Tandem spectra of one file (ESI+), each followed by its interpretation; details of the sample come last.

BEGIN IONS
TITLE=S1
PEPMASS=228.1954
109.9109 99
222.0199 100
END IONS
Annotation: Composition C13H26NO2+; not identified further. A better scan would help confirm this. Elutes at 414 s. Collision energy 50.

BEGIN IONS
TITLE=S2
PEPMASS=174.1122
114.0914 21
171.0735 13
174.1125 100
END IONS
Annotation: Likely formula C8H15NO3 ([M+H]+, ion C8H16NO3+). A better scan would help confirm this. Estimated probability 0.79. The spectrum may be mixed. Elutes at 414 s. Collision energy 50.
Fragment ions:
  114.0914: C6H12NO+
  174.1125: precursor
Possible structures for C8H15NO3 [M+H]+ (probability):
  6-Acetamidohexanoic acid, CC(=O)NCCCCCC(=O)O (0.31)
  not listed (0.69)

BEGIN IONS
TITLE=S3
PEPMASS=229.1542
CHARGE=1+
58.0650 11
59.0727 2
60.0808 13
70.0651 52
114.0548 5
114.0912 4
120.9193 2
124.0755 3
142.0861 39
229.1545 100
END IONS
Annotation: [M]+ of C11H21N2O3; best candidate, uncertain: Tmap, CC(C(=O)N1CCCC1C(=O)[O-])[N+](C)(C)C. Class: Carboxylic acids and derivatives. Estimated probability 0.69. Elutes at 414 s. Collision energy 50.
Fragment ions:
  58.0650: C3H8N+
  60.0808: C3H10N+
  70.0651: C4H8N+
  114.0548: C5H8NO2+
  114.0912: C6H12NO+
  124.0755: C7H10NO+
  142.0861: C7H12NO2+
  229.1545: precursor
Possible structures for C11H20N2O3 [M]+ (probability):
  Tmap, CC(C(=O)N1CCCC1C(=O)[O-])[N+](C)(C)C (0.69)
  not listed (0.31)

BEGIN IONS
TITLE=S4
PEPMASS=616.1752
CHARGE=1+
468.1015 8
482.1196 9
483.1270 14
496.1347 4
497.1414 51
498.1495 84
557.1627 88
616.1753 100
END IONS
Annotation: Formula candidates: C24H36NNaO14P+ (85% of fragment height). Elutes at 414 s. Collision energy 50.

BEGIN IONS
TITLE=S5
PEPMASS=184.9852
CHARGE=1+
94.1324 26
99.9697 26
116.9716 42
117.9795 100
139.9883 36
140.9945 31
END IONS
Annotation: Likely inorganic or metal-containing ion. Estimated probability 0.80. Elutes at 414 s. Collision energy 50.

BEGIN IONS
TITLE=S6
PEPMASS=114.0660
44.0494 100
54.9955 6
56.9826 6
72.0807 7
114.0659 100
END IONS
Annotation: Likely formula C4H7N3O ([M+H]+, ion C4H8N3O+). Estimated probability 0.78. Elutes at 415 s. Collision energy 50.
Fragment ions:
  44.0494: C2H6N+
  114.0659: precursor
Possible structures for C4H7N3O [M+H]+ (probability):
  Creatinine, CN1CC(=O)NC1=N (0.30)
  not listed (0.70)

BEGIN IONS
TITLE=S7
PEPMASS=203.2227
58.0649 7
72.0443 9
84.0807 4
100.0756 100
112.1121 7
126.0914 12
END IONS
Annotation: Ion formula probably C10H27N4+. The spectrum may be mixed. Elutes at 415 s. Collision energy 50.

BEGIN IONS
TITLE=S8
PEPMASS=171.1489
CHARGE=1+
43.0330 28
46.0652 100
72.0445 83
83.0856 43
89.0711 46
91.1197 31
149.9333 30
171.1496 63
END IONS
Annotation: Likely 3-Cyclohexyl-1,1-dimethylurea, CN(C)C(=O)NC1CCCCC1 (C9H18N2O, [M+H]+). Class: Organic carbonic acids and derivatives. Estimated probability 0.88. Elutes at 415 s. Collision energy 50.
Fragment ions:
  46.0652: C2H8N+
  72.0445: C3H6NO+
  83.0856: C6H11+
  89.0711: C3H9N2O+
  171.1496: precursor
Possible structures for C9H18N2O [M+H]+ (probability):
  3-Cyclohexyl-1,1-dimethylurea, CN(C)C(=O)NC1CCCCC1 (0.88)
  not listed (0.12)

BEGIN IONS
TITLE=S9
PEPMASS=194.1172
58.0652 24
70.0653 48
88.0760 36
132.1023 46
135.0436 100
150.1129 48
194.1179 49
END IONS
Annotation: Losses from the precursor: C3H9N to 135.0436. Small ions: 132.1023 C6H14NO2+, 88.0760 C4H10NO+, 70.0653 C4H8N+, 58.0652 C3H8N+. Often a marker: 70.0653 (proline immonium); isomers are possible. The spectrum may be mixed. Elutes at 416 s. Collision energy 50.

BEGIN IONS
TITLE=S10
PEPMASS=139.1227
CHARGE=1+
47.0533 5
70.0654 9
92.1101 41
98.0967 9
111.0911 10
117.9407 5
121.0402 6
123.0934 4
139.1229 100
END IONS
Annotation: Composition C8H15N2+; not identified further. Elutes at 416 s. Collision energy 50.

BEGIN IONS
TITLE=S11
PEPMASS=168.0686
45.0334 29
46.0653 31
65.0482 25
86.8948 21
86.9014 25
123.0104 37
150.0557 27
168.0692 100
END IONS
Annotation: Composition C5H14NO3S+; not identified further. A better scan would help confirm this. Elutes at 416 s. Collision energy 50.

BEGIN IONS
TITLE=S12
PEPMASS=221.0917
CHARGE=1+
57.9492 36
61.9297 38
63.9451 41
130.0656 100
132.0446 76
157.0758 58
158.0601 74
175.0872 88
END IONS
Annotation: [M+H]+ of C11H12N2O3; best candidate, uncertain: Oxindolylalanine, NC(CC1C(=O)Nc2ccccc21)C(=O)O. Estimated probability 0.60. Elutes at 417 s. Collision energy 50.
Fragment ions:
  130.0656: C9H8N+
  132.0446: C8H6NO+
  157.0758: C10H9N2+
  158.0601: C10H8NO+
  175.0872: C10H11N2O+
Possible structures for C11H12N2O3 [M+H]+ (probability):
  Oxindolylalanine, NC(CC1C(=O)Nc2ccccc21)C(=O)O (0.60)
  O=C(O)C1CC2c3ccccc3NOC2N1 (0.04)
  2-(3-amino-2-oxo-3,4-dihydro-1H-quinolin-4-yl)acetic acid, NC1C(=O)Nc2ccccc2C1CC(=O)O (0.04)
  O=C(O)C1CC2(O)c3ccccc3NC2N1 (0.03)
  not listed (0.29)

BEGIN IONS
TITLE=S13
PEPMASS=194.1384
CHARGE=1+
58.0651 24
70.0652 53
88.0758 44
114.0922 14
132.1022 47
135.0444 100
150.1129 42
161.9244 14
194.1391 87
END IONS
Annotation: Composition C8H20NO4+; not identified further. Estimated probability 0.98. Elutes at 417 s. Collision energy 50.
Fragment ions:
  58.0651: C3H8N+
  70.0652: C4H8N+
  88.0758: C4H10NO+
  114.0922: C6H12NO+
  132.1022: C6H14NO2+
  150.1129: C6H16NO3+
  194.1391: precursor

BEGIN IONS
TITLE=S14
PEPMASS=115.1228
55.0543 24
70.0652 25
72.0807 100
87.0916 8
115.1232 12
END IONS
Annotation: Likely formula C6H14N2 ([M+H]+, ion C6H15N2+). Estimated probability 0.74. Elutes at 417 s. Collision energy 50.
Fragment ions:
  55.0543: C4H7+
  70.0652: C4H8N+
  72.0807: C4H10N+
  87.0916: C4H11N2+
  115.1232: precursor
Possible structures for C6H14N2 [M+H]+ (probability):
  2,4,5-trimethylimidazolidine, CC1NC(C)C(C)N1 (0.05)
  2-methyl-1,3-diazepane, CC1NCCCCN1 (0.04)
  N'-ethenylbutane-1,4-diamine, C=CNCCCCN (0.04)
  2-(aziridin-1-yl)-2-methylpropan-1-amine, CC(C)(CN)N1CC1 (0.03)
  not listed (0.84)

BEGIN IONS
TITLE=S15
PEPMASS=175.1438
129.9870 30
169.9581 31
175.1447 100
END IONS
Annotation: Composition C8H19N2O2+; not identified further. A better scan would help confirm this. Elutes at 417 s. Collision energy 50.

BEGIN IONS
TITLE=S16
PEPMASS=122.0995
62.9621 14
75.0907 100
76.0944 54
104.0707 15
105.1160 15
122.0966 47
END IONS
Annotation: Losses from the precursor: CH2O2 to 76.0944. Elutes at 417 s. Collision energy 50.

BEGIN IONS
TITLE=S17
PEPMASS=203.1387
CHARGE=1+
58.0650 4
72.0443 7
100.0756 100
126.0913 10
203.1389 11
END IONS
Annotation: [M+H]+ of C9H18N2O3; best candidate, uncertain: N-Acetylisoputreanine, CC(=O)NCCCNCCCC(=O)O. Class: Carboxylic acids and derivatives. Estimated probability 0.68. Elutes at 418 s. Collision energy 50.
Fragment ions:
  58.0650: C3H8N+
  72.0443: C3H6NO+
  100.0756: C5H10NO+
  126.0913: C7H12NO+
  203.1389: precursor
Possible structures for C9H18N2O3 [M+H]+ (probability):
  N-Acetylisoputreanine, CC(=O)NCCCNCCCC(=O)O (0.68)
  not listed (0.32)

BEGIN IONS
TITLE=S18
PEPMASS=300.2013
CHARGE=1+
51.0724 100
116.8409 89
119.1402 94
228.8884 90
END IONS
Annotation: Ion formula probably C12H30NO7+. This ion alone may not settle the call. Much of the strong signal is not assigned to this ion. Elutes at 418 s. Collision energy 50.

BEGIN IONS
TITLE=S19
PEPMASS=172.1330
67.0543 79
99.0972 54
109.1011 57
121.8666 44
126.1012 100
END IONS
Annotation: Composition C9H18NO2+; not identified further. Much of the strong signal is not assigned to this ion. Elutes at 418 s. Collision energy 50.

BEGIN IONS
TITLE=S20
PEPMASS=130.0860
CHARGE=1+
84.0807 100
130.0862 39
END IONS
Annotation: [M+H]+ of C6H11NO2; best candidate, uncertain: Pipecolic acid, O=C(O)C1CCCCN1. Class: Carboxylic acids and derivatives. Estimated probability 0.67. Elutes at 419 s. Collision energy 50.
Fragment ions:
  84.0807: C5H10N+
  130.0862: precursor
Possible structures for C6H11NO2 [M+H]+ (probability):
  Pipecolic acid, O=C(O)C1CCCCN1 (0.67)
  not listed (0.33)

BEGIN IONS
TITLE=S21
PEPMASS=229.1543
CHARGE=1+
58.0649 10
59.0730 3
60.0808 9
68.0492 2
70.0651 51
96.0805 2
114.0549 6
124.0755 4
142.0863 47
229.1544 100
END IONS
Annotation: [M]+ of C11H21N2O3; best candidate, uncertain: Tmap, CC(C(=O)N1CCCC1C(=O)[O-])[N+](C)(C)C. Class: Carboxylic acids and derivatives. Estimated probability 0.70. Elutes at 419 s. Collision energy 50.
Fragment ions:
  58.0649: C3H8N+
  60.0808: C3H10N+
  68.0492: C4H6N+
  70.0651: C4H8N+
  96.0805: C6H10N+
  114.0549: C5H8NO2+
  124.0755: C7H10NO+
  142.0863: C7H12NO2+
  229.1544: precursor
Possible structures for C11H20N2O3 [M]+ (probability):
  Tmap, CC(C(=O)N1CCCC1C(=O)[O-])[N+](C)(C)C (0.70)
  not listed (0.30)

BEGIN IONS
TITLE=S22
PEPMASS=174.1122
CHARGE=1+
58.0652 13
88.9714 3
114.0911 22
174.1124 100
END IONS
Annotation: Likely formula C8H15NO3 ([M+H]+, ion C8H16NO3+). Estimated probability 0.78. Elutes at 419 s. Collision energy 50.
Fragment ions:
  58.0652: C3H8N+
  114.0911: C6H12NO+
  174.1124: precursor
Possible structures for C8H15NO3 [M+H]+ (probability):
  6-Acetamidohexanoic acid, CC(=O)NCCCCCC(=O)O (0.30)
  not listed (0.70)

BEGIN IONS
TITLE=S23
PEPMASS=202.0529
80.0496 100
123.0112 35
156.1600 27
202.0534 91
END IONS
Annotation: Ion formula probably C8H12NO3S+. Estimated probability 0.88. Elutes at 419 s. Collision energy 50.
Fragment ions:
  80.0496: C5H6N+
  123.0112: C3H7O3S+
  202.0534: precursor
Possible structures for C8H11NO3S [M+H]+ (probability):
  3-pyridin-1-ium-1-ylpropane-1-sulfonic acid, O=S(=O)([O-])CCC[n+]1ccccc1 (0.26)
  not listed (0.74)

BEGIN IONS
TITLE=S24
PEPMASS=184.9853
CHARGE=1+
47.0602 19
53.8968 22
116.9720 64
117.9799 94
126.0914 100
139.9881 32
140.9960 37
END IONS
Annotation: Likely inorganic or metal-containing ion. A better scan would help confirm this. Estimated probability 0.78. Elutes at 419 s. Collision energy 50.

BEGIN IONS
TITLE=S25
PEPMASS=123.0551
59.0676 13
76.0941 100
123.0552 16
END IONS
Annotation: Ion formula probably C6H7N2O+. Much of the strong signal is not assigned to this ion. The spectrum may be mixed. Elutes at 419 s. Collision energy 50.

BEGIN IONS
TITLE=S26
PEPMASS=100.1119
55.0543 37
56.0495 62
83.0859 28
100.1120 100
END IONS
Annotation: [M+H]+ of C6H13N; best candidate, uncertain: Cyclohexylamine, NC1CCCCC1. Class: Organonitrogen compounds. Estimated probability 0.59. The spectrum may be mixed. Elutes at 419 s. Collision energy 50.
Fragment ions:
  55.0543: C4H7+
  56.0495: C3H6N+
  83.0859: C6H11+
  100.1120: precursor
Possible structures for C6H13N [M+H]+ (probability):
  Cyclohexylamine, NC1CCCCC1 (0.59)
  not listed (0.41)

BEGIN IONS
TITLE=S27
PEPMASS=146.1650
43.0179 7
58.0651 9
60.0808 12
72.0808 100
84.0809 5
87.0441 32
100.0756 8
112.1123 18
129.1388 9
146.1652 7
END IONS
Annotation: Likely spermidine, NCCCCNCCCN (C7H19N3, [M+H]+). Class: Organonitrogen compounds. Estimated probability 0.89. Elutes at 420 s. Collision energy 50.
Fragment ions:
  58.0651: C3H8N+
  60.0808: C3H10N+
  72.0808: C4H10N+
  129.1388: C7H17N2+
  146.1652: precursor
Possible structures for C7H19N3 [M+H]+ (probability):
  spermidine, NCCCCNCCCN (0.89)
  not listed (0.11)

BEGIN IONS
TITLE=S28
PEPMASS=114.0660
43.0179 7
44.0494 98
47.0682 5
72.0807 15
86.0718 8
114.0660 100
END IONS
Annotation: Likely Creatinine, CN1CC(=O)NC1=N (C4H7N3O, [M+H]+). Class: Carboxylic acids and derivatives. Estimated probability 0.87. Elutes at 420 s. Collision energy 50.
Fragment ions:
  43.0179: C2H3O+
  44.0494: C2H6N+
  86.0718: C3H8N3+
  114.0660: precursor
Possible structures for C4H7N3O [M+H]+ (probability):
  Creatinine, CN1CC(=O)NC1=N (0.87)
  not listed (0.13)

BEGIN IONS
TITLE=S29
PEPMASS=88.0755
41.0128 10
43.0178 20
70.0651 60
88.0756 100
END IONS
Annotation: Likely formula C4H9NO ([M+H]+, ion C4H10NO+). Estimated probability 0.86. Elutes at 421 s. Collision energy 50.
Fragment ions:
  43.0178: C2H3O+
  70.0651: C4H8N+
  88.0756: precursor
Possible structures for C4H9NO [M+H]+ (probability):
  2-(1-Aziridinyl)ethanol, OCCN1CC1 (0.09)
  1-(methylamino)prop-2-en-1-ol, C=CC(O)NC (0.03)
  not listed (0.88)

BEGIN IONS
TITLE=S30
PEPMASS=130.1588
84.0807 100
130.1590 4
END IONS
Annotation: Ion formula probably C8H20N+. Much of the strong signal is not assigned to this ion. The spectrum may be mixed. Elutes at 421 s. Collision energy 50.

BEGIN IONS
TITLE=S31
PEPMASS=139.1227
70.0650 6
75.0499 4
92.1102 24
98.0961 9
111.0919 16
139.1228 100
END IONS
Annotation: Composition C8H15N2+; not identified further. Estimated probability 0.99. Elutes at 421 s. Collision energy 50.
Fragment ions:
  70.0650: C4H8N+
  98.0961: C6H12N+
  111.0919: C6H11N2+
  139.1228: precursor

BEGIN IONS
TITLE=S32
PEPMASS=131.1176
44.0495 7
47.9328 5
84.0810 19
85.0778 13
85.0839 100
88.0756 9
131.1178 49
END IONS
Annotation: Likely formula C6H14N2O ([M+H]+, ion C6H15N2O+). Much of the strong signal is not assigned to this ion. The spectrum may be mixed. Elutes at 421 s. Collision energy 50.

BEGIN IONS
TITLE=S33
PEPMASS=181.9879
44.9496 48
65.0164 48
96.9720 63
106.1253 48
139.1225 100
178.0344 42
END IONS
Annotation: Likely inorganic or metal-containing ion. A better scan would help confirm this. Estimated probability 0.78. The spectrum may be mixed. Elutes at 421 s. Collision energy 50.

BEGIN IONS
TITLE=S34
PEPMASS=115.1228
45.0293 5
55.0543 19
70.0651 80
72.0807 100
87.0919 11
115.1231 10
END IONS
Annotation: Likely formula C6H14N2 ([M+H]+, ion C6H15N2+). Estimated probability 0.73. Elutes at 422 s. Collision energy 50.
Fragment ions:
  55.0543: C4H7+
  70.0651: C4H8N+
  72.0807: C4H10N+
  87.0919: C4H11N2+
  115.1231: precursor
Possible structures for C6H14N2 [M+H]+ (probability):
  2,4,5-trimethylimidazolidine, CC1NC(C)C(C)N1 (0.05)
  2-methyl-1,3-diazepane, CC1NCCCCN1 (0.04)
  N'-ethenylbutane-1,4-diamine, C=CNCCCCN (0.04)
  2-(aziridin-1-yl)-2-methylpropan-1-amine, CC(C)(CN)N1CC1 (0.03)
  not listed (0.84)

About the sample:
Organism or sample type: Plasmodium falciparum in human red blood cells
MS platform: Thermo Orbitrap Exploris 240
Material: red blood cells
Treatment: vehicle (DMSO)
Time: 8 h
Strain: PfD7-GFP
Health: infected
Sample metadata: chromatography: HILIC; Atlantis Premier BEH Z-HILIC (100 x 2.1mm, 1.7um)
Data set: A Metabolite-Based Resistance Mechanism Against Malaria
